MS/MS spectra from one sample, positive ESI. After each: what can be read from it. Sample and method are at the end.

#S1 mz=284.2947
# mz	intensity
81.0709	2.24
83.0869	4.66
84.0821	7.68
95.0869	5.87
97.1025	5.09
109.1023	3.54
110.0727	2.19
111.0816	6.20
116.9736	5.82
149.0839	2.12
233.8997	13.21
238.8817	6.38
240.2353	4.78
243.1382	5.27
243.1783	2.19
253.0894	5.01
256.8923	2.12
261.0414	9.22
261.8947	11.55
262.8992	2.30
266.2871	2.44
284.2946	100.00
Composition C18H38NO+; not identified further. A better scan would help confirm this. Elutes at 6.3 min.

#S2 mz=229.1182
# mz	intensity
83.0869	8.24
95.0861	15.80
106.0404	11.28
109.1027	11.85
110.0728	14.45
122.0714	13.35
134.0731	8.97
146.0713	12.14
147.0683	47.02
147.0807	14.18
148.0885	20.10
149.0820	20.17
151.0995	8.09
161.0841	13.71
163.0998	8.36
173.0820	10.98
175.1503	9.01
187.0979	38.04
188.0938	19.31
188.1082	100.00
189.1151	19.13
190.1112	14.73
By mass alone: 149.0820 C7H9N4+, 146.0713 C8H8N3+, 122.0714 C6H8N3+, 95.0861 C7H11+. Elutes at 6.3 min.

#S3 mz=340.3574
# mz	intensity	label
81.0710	0.52
85.0767	8.39
88.0762	15.86	C4H10NO+
95.0867	0.59
97.1022	0.67	C7H13+
109.1028	0.50
112.0882	0.70
235.8734	0.50
267.9002	0.64
295.8964	2.08
340.3572	100.00	C22H46NO+ precursor
Best ion formula, uncertain: C22H46NO+. This spectrum alone may not be enough to confirm it. Elutes at 6.3 min.

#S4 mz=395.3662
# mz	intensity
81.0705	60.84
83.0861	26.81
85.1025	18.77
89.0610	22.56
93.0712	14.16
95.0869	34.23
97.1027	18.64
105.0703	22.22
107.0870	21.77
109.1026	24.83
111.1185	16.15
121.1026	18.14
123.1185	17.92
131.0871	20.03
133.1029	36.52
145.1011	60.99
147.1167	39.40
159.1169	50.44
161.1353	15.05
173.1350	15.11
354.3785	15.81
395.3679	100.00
By mass alone: 159.1169 C12H15+, 147.1167 C11H15+, 145.1011 C11H13+, 105.0703 C8H9+, 83.0861 C6H11+, 81.0705 C6H9+. Elutes at 6.3 min.

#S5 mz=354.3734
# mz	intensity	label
81.0710	0.94
83.0863	0.64	C6H11+
85.0771	0.77
88.0766	2.15	C4H10NO+
88.1135	0.82
89.0563	0.67
89.0612	3.31
95.0869	1.26
98.0646	0.58
102.0925	1.01
109.1026	0.68
122.0713	0.62
123.1190	0.53
133.0875	2.36
177.1138	1.28
283.1793	2.51
284.2941	12.46	C18H38NO+
285.3029	2.82
308.9047	3.05
311.1736	0.75
354.3726	100.00	C23H48NO+ precursor
Likely amylamine-C18:0, CCCCCCCCCCCCCCCCCC(=O)NCCCCC or a close isomer (C23H47NO, [M+H]+). Elutes at 6.4 min.
Chance of each structure for C23H47NO [M+H]+: N-(3-methylbutyl)octadecanamide, CCCCCCCCCCCCCCCCCC(=O)NCCC(C)C (0.07); amylamine-C18:0, CCCCCCCCCCCCCCCCCC(=O)NCCCCC (0.05); CCCCCCCCCCCCCCCCCC(=O)NCC(C)CC (in silico) (0.04); none of these (0.84)

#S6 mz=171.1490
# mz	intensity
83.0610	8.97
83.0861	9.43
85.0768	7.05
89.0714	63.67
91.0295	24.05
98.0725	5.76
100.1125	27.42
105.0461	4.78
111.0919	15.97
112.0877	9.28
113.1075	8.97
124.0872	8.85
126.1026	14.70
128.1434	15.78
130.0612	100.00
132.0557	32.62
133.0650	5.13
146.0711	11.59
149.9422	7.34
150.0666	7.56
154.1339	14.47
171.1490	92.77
Best ion formula, uncertain: C9H19N2O+. Elutes at 6.4 min.

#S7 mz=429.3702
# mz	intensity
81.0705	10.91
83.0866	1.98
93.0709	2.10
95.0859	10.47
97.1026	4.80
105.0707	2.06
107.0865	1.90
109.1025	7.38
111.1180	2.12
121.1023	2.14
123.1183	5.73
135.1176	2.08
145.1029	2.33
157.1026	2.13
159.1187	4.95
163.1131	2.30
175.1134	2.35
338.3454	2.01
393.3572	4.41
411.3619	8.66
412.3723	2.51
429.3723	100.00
Composition C29H49O2+; not identified further. A better scan would help confirm this. Elutes at 6.4 min.

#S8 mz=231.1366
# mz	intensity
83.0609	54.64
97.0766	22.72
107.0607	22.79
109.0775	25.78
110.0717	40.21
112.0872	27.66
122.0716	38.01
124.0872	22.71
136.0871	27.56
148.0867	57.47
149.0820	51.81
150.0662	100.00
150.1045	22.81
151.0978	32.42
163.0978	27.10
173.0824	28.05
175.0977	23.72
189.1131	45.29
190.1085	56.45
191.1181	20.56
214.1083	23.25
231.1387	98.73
By mass alone: 163.0978 C8H11N4+, 151.0978 C7H11N4+, 149.0820 C7H9N4+, 148.0867 C8H10N3+, 136.0871 C7H10N3+, 124.0872 C6H10N3+, 112.0872 C5H10N3+, 97.0766 C5H9N2+, 83.0609 C4H7N2+. Elutes at 6.4 min.

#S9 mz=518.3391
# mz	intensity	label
251.0215	2.36
251.0464	42.14	C12H12O4P+
252.0504	5.76
307.0588	1.64
307.0755	2.54
307.1091	57.76	C16H20O4P+
308.1122	11.49
309.1192	1.45
363.1715	100.00	C20H28O4P+
364.1325	1.02
364.1751	23.56
365.1790	2.99
419.2341	44.19	C24H36O4P+
420.2380	12.45
475.2967	19.43	C28H44O4P+
476.3015	5.38
Best ion formula, uncertain: C30H49NO4P+. Elutes at 6.5 min.

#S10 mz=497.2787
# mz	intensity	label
83.0870	1.49
85.0771	1.95
89.0609	1.29
91.9719	1.15
95.0868	1.49
109.1024	1.24
112.0882	1.22
133.0867	1.34
145.8604	0.99
171.0152	2.36
231.2143	1.36
296.8044	1.26
385.0786	1.18
441.2155	19.67	C24H35NaO4P+
442.2275	5.94
497.2790	100.00	C28H43NaO4P+ precursor
Ion C28H43NaO4P+, likely [M+Na]+ of C28H43O4P; structure open. This ion alone may not settle the call. Elutes at 6.5 min.

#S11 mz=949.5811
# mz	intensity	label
84.9864	1.06
87.0452	1.38
97.0268	1.14
101.0609	1.46
115.0767	1.08
117.0917	2.33
133.0871	1.08
141.8689	1.07
153.1151	1.14
251.0464	44.80	C12H12O4P+
252.0537	4.91
307.1091	57.86	C16H20O4P+
308.1125	9.53
363.1714	100.00
364.1750	21.80
419.2340	46.78
420.0428	1.25
420.1046	1.31
420.2369	15.32
475.2971	14.95
476.3068	4.79
Best ion formula, uncertain: C56H87O8P2+. Elutes at 6.5 min.
Chance of each structure for C28H43O4P [2M+H]+: bis(2,4-ditert-butylphenyl) hydrogen phosphate, CC(C)(C)c1ccc(OP(=O)(O)Oc2ccc(C(C)(C)C)cc2C(C)(C)C)c(C(C)(C)C)c1 (0.30); none of these (0.70)

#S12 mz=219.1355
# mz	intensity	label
95.0608	32.81	C5H7N2+
97.0765	29.10	C5H9N2+
109.0766	33.03	C6H9N2+
110.0715	84.67	C5H8N3+
111.0918	33.76	C6H11N2+
112.0873	77.39	C5H10N3+
122.0729	22.52
124.0870	24.41	C6H10N3+
136.0887	78.12
137.0839	100.00
138.1024	29.49	C7H12N3+
151.0977	24.39	C7H11N4+
161.0824	45.02	C8H9N4+
162.1029	24.50	C9H12N3+
163.0974	24.19	C8H11N4+
175.1002	26.61
177.1132	60.99
178.1087	77.78	C8H12N5+
179.0927	96.34
179.1293	24.32	C9H15N4+
202.1117	31.20
219.1359	98.24	C10H15N6+ precursor
Composition C10H15N6+; not identified further. Elutes at 6.5 min.

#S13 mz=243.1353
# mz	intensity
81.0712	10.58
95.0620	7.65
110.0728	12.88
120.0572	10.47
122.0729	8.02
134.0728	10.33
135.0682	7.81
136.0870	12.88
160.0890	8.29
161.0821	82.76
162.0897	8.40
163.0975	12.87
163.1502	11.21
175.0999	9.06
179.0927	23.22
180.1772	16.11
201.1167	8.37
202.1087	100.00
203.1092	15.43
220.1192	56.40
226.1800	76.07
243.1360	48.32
Composition C12H15N6+; not identified further. This ion alone may not settle the call. Elutes at 6.6 min.

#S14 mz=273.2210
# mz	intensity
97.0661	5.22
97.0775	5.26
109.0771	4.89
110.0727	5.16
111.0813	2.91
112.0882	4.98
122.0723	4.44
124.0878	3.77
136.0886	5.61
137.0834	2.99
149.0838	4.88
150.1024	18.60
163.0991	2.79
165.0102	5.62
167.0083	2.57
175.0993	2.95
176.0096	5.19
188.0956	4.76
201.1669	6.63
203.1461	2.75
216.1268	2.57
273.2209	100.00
Unknown. Elutes at 6.9 min.

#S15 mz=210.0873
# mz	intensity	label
83.0617	3.18
86.0606	5.38	C4H8NO+
95.0870	3.68
97.0767	4.55	C5H9N2+
98.0726	4.11
99.0444	6.44	C5H7O2+
105.0340	6.75	C7H5O+
110.0715	6.87	C5H8N3+
111.0921	5.91	C6H11N2+
112.0886	4.09
122.0715	6.47	C6H8N3+
124.0873	10.31	C6H10N3+
136.0886	3.54
149.0596	10.34
150.0660	30.10	C7H8N3O+
151.1132	3.31
163.0998	4.79
165.1138	7.11
168.0766	100.00	C7H10N3O2+
169.0809	10.19
170.0582	3.67
201.0307	3.59
Best ion formula, uncertain: C9H12N3O3+. A better scan would help confirm this. Elutes at 6.9 min.

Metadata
Species: Homo sapiens
Acquired on: Q Exactive
Material: skin swab
Title: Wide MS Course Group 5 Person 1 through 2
